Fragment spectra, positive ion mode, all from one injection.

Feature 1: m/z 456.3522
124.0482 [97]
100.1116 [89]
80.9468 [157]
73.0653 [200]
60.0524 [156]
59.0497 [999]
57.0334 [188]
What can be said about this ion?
Likely formula C22H46O8 ([M+NH4]+, ion C22H50NO8+). Likely class: Organooxygen compounds. This scan alone may not settle the call. Confidence 0.82. Retention time: 5.7 min.
Annotated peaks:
57.0334 = C3H5O+
59.0497 = C3H7O+
73.0653 = C4H9O+

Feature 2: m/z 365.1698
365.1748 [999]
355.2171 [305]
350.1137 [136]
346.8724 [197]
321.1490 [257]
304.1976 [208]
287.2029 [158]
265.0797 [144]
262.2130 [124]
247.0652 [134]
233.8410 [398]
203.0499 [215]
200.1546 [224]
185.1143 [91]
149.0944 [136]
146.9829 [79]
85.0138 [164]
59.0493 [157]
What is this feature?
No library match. No confident formula. Low-mass fragments fit 59.0493 C3H7O+. Retention time: 5.7 min.

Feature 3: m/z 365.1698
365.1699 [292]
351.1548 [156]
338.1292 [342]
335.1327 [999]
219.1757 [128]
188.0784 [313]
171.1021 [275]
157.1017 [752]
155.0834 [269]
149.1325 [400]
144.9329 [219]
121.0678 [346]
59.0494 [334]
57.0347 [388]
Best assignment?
Best ion formula, uncertain: C14H31NaO7P+. This scan alone may not settle the call. Retention time: 5.7 min.

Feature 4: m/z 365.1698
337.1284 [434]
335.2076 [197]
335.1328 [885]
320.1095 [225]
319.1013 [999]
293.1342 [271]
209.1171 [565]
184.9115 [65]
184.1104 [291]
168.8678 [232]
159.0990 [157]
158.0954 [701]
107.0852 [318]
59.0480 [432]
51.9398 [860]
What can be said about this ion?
Best ion formula, uncertain: C14H31NaO7P+. This scan alone may not settle the call. Much of the strong signal is not assigned to this ion. Retention time: 5.7 min.

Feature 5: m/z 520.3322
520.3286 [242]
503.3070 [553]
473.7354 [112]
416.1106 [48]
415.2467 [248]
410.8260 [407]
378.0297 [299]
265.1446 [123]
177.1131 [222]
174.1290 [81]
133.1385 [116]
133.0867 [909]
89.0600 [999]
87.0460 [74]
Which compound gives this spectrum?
Likely undecaethylene glycol, OCCOCCOCCOCCOCCOCCOCCOCCOCCOCCOCCO (C22H46O12, [M+NH4]+). This scan alone may not settle the call. Confidence 0.78. Retention time: 5.7 min.
Ranked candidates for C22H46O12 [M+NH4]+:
undecaethylene glycol, OCCOCCOCCOCCOCCOCCOCCOCCOCCOCCOCCO 0.78
other 0.22
Annotated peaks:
89.0600 = C4H9O2+ (piece *CCOCCO)
133.0867 = C6H13O3+ (piece *CCOCCOCCO)
265.1446 = C15H21O4+
503.3070 = C22H47O12+ (NH3 lost)
520.3286 = C22H50NO12+ (precursor)

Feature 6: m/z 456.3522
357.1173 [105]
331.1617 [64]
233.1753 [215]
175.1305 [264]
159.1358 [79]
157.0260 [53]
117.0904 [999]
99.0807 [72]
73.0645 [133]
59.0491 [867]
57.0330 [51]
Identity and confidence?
Likely formula C22H46O8 ([M+NH4]+, ion C22H50NO8+). Likely class: Organooxygen compounds. Confidence 0.85. Retention time: 5.7 min.
Annotated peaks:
57.0330 = C3H5O+
59.0491 = C3H7O+
73.0645 = C4H9O+
99.0807 = C6H11O+
117.0904 = C6H13O2+
233.1753 = C12H25O4+

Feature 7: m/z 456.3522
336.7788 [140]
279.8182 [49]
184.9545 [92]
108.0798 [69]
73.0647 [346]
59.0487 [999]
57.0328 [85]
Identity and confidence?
Likely formula C22H46O8 ([M+NH4]+, ion C22H50NO8+). Likely class: Organooxygen compounds. This scan alone may not settle the call. Confidence 0.82. Retention time: 5.7 min.
Annotated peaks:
57.0328 = C3H5O+
59.0487 = C3H7O+
73.0647 = C4H9O+

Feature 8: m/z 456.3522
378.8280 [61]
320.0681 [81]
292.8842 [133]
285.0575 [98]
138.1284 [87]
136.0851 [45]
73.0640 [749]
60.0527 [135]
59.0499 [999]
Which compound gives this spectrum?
Likely formula C22H46O8 ([M+NH4]+, ion C22H50NO8+). Likely class: Organooxygen compounds. This scan alone may not settle the call. Confidence 0.82. Retention time: 5.7 min.
Annotated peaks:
59.0499 = C3H7O+
73.0640 = C4H9O+

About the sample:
Mass spectrometer: 6545 Q-TOF LC/MS
Study design: Prefractions and HPLC fractions from four Tolypocladium fungal species were analysed by LC-MS and molecular networking to find peptaibols and related peptides such as tolypocladamide. The runs include methanol blanks and successive fractionation steps of T. inflatum.
Run details: run type: blank
Data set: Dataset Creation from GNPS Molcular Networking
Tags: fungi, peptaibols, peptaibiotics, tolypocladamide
